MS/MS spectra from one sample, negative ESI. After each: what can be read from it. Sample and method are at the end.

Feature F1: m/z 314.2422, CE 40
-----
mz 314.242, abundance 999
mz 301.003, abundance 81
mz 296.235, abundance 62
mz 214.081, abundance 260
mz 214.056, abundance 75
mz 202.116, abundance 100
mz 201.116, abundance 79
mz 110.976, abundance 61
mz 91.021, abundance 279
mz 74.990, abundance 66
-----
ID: Tentative composition C18H33O4-. What was isolated is the M+1 isotope of that ion. The spectrum may be mixed. Eluted at 425 s.

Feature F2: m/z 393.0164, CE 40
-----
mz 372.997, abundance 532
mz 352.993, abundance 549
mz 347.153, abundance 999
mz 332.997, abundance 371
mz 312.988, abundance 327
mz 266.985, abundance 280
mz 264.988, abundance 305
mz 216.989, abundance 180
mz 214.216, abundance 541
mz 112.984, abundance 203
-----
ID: Likely metal adduct ion. The spectrum may be mixed. Eluted at 399 s.

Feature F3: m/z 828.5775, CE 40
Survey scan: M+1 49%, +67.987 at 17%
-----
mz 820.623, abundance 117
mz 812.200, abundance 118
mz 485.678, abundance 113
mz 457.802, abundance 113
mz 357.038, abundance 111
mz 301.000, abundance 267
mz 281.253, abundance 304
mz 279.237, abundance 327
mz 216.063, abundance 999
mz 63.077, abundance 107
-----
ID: Probably PC 36:3, C44H82NO8P, as [M+HCOO]-. Eluted at 441 s.

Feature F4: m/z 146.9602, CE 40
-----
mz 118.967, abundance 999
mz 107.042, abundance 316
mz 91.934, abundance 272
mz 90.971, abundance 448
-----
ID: Likely inorganic or metal-containing ion. The spectrum may be mixed. Eluted at 459 s.

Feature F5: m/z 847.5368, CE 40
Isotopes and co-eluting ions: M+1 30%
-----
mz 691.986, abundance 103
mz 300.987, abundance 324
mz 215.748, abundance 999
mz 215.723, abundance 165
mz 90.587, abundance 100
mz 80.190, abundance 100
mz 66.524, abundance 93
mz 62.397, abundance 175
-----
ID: Tentative composition C44H80O13P-. A better scan would help confirm this. Much of the strong signal is not assigned to this ion. Eluted at 447 s.

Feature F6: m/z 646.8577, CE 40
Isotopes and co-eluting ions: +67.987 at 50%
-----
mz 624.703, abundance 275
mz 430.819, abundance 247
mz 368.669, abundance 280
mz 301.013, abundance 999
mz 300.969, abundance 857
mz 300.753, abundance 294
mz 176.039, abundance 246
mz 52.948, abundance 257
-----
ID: Likely inorganic or metal-containing ion. Eluted at 467 s.

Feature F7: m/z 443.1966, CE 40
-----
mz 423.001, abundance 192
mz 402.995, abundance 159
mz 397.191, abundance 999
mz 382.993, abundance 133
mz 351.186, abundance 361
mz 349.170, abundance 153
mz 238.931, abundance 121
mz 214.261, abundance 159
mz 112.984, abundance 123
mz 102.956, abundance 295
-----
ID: Tentative formulas, best first: C27H27N2O4- (27% of fragment height). The spectrum may be mixed. Eluted at 415 s.

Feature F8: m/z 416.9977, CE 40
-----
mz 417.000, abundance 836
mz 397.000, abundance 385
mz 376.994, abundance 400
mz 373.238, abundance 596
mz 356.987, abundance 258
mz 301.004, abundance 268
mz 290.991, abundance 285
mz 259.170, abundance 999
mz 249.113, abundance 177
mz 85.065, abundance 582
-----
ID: Tentative composition C14H8F7N2OS2-. Another ion of the same compound would help confirm this. The spectrum may be mixed. Eluted at 428 s.

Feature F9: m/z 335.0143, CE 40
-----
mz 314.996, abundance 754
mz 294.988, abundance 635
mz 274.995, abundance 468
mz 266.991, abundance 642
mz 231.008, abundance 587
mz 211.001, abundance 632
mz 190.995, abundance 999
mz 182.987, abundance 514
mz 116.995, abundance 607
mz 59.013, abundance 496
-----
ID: No annotation. The spectrum may be mixed. Eluted at 353 s.

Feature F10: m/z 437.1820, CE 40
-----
mz 437.179, abundance 623, assignment C22H29O9- (precursor)
mz 313.010, abundance 262
mz 293.004, abundance 362
mz 272.996, abundance 475
mz 252.989, abundance 480
mz 187.097, abundance 509, assignment C9H15O4-
mz 175.039, abundance 999, assignment C10H7O3-
mz 160.016, abundance 316
mz 134.036, abundance 226, assignment C8H6O2-•
mz 125.096, abundance 559, assignment C8H13O-
-----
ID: Tentative composition C22H29O9-. The spectrum may be mixed. Eluted at 362 s.

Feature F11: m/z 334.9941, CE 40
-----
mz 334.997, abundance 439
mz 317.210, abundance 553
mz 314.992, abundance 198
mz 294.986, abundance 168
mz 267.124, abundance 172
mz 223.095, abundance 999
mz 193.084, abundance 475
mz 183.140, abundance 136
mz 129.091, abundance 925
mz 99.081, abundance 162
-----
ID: Unknown. The spectrum may be mixed. Eluted at 437 s.

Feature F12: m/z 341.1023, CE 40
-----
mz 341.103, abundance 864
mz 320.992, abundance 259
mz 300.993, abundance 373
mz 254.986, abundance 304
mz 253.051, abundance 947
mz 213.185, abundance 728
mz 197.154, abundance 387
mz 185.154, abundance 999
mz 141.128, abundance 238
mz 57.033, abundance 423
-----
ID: Not annotated. The spectrum may be mixed. Eluted at 419 s.

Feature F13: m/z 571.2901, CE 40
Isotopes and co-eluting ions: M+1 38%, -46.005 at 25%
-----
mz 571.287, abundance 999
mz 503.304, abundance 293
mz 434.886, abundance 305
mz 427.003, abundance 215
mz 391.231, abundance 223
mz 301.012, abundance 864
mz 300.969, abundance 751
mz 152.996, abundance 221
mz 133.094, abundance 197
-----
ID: Tentative composition C25H48O12P-. A better scan would help confirm this. Eluted at 462 s.

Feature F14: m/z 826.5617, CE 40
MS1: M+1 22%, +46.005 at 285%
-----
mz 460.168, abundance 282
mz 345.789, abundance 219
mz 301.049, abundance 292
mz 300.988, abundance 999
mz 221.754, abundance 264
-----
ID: Tentative composition C45H81NO10P-. Eluted at 448 s.

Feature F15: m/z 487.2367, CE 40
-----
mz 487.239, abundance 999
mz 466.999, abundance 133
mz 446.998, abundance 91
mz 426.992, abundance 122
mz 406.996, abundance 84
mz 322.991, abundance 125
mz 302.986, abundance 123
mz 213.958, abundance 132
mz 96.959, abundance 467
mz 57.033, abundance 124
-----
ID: No annotation. The spectrum may be mixed. Eluted at 398 s.

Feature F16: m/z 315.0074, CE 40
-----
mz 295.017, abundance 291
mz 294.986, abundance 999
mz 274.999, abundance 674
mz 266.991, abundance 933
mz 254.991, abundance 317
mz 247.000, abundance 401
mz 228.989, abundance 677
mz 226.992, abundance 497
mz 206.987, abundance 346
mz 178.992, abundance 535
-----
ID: Unassigned. The spectrum may be mixed. Eluted at 374 s.

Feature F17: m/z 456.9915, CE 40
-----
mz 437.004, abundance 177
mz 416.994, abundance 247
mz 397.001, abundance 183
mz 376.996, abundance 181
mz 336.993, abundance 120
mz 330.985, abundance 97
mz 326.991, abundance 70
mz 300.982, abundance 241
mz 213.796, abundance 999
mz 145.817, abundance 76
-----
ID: Tentative composition C14H9F7N2NaO2S2-. Another ion of the same compound would help confirm this. The spectrum may be mixed. Eluted at 421 s.

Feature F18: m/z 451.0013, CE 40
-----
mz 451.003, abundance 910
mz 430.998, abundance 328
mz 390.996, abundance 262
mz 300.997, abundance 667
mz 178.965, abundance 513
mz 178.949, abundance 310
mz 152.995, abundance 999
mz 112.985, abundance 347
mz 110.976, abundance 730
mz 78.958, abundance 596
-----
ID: Likely inorganic or metal-containing ion. A better scan would help confirm this. The spectrum may be mixed. Eluted at 437 s.

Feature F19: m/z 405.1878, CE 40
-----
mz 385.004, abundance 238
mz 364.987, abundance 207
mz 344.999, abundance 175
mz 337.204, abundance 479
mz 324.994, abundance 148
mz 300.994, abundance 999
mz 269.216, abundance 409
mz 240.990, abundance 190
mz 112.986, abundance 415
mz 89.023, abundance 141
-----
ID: Tentative composition C20H28F3O5-. Another ion of the same compound would help confirm this. Much of the strong signal is not assigned to this ion. The spectrum may be mixed. Eluted at 451 s.

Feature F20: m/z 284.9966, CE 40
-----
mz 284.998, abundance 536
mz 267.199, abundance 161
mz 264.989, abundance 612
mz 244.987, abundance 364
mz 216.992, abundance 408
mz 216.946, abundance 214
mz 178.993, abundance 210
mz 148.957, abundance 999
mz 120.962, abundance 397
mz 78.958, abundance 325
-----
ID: Precursor loses HF to 264.989. The spectrum may be mixed. Eluted at 448 s.

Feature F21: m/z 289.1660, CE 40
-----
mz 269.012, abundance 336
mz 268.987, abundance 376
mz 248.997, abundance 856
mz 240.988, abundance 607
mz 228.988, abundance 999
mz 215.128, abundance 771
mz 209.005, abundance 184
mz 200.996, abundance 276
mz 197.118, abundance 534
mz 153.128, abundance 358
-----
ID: Tentative composition C14H25O6-. Much of the strong signal is not assigned to this ion. The spectrum may be mixed. Eluted at 363 s.

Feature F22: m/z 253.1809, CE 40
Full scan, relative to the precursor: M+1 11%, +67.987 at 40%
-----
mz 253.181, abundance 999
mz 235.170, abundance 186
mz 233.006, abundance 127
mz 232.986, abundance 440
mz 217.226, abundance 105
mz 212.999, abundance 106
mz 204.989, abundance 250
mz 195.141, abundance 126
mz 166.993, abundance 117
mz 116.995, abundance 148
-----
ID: Precursor loses H2O to 235.170. Eluted at 416 s.

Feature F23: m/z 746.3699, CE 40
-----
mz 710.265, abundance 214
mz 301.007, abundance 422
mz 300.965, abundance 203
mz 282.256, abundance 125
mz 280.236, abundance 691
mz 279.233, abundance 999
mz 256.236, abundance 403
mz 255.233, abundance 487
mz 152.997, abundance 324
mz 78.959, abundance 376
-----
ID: Unknown. The spectrum may be mixed. Eluted at 482 s.

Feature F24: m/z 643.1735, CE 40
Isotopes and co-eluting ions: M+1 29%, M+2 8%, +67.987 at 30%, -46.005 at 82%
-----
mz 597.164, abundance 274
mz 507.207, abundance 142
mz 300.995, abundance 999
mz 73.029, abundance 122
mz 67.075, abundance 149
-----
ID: Precursor loses CH2O2 to 597.164. Tentative formulas, best first: C25H39O15S2- (85% of fragment height). Eluted at 450 s.

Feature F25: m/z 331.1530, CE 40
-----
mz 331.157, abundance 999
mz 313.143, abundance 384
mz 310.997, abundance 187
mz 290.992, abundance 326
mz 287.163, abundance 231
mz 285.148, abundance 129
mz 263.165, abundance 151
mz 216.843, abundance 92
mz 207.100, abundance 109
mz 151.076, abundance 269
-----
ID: No confident match or formula. The spectrum may be mixed. Eluted at 396 s.

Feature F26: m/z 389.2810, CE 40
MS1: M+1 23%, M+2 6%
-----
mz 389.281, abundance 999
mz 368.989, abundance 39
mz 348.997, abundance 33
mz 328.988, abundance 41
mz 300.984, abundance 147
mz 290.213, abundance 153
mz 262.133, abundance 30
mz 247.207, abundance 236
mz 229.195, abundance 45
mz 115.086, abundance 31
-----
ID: Unknown. Eluted at 443 s.

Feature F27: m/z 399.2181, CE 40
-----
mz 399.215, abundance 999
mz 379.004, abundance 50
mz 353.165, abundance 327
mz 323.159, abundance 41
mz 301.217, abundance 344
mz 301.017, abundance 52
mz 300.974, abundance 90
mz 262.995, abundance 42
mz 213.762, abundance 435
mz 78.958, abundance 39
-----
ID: Ion formula C24H31O5-; adduct and structure open. Another ion of the same compound would help confirm this. The spectrum may be mixed. Eluted at 460 s.

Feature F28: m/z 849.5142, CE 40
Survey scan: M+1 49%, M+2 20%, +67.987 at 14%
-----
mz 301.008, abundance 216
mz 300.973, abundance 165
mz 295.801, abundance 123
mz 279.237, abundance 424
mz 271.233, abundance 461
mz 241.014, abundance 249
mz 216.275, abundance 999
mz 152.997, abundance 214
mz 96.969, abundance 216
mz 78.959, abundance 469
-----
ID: Tentative composition C43H78O14P-. Much of the strong signal is not assigned to this ion. Eluted at 437 s.

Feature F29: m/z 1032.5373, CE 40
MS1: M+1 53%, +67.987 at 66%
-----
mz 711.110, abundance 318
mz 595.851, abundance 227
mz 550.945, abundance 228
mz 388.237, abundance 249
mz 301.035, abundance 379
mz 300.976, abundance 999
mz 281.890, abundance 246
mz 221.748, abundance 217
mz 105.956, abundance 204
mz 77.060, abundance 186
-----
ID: Tentative composition C50H82NO21-. Eluted at 480 s.

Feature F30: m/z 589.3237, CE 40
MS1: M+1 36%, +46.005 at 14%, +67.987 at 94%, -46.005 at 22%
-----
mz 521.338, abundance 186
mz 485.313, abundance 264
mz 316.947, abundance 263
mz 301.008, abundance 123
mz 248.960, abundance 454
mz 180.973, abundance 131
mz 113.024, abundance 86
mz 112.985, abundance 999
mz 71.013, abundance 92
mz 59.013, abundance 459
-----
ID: Unknown. Eluted at 363 s.

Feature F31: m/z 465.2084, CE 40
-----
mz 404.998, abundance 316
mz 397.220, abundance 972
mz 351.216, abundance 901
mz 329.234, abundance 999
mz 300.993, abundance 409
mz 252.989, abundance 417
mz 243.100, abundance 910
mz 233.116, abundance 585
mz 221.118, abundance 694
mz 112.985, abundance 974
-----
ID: Tentative composition C22H32F3O7-. Another ion of the same compound would help confirm this. The spectrum may be mixed. Eluted at 379 s.

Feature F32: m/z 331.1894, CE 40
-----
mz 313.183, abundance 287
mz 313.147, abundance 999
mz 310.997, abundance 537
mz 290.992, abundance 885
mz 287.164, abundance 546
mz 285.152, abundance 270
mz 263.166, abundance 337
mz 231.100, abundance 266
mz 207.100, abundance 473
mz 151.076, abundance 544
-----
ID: No confident match or formula. The spectrum may be mixed. Eluted at 397 s.

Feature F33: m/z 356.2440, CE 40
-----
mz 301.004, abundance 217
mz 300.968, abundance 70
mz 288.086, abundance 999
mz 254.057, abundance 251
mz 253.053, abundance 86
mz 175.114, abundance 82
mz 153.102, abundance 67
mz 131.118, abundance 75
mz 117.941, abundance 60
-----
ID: No confident match or formula. The spectrum may be mixed. Eluted at 437 s.

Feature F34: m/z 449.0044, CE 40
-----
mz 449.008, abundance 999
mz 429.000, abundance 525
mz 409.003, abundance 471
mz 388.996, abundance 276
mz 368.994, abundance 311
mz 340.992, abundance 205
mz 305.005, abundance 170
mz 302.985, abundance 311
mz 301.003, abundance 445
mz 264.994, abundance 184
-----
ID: Likely metal adduct ion. The spectrum may be mixed. Eluted at 392 s.

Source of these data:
Organism: Triticum aestivum
MS platform: Thermo Q Exactive HF-X Orbitrap
Sample: material: grain; extract: 80% methanol; strain: Zhoumai 22; method: negative polarity, C18; sample source: wheat grains; chromatography: Reversed phase; Thermo Hypersil GOLD C18 (100 x 2.1mm, 1.9um)
Dataset: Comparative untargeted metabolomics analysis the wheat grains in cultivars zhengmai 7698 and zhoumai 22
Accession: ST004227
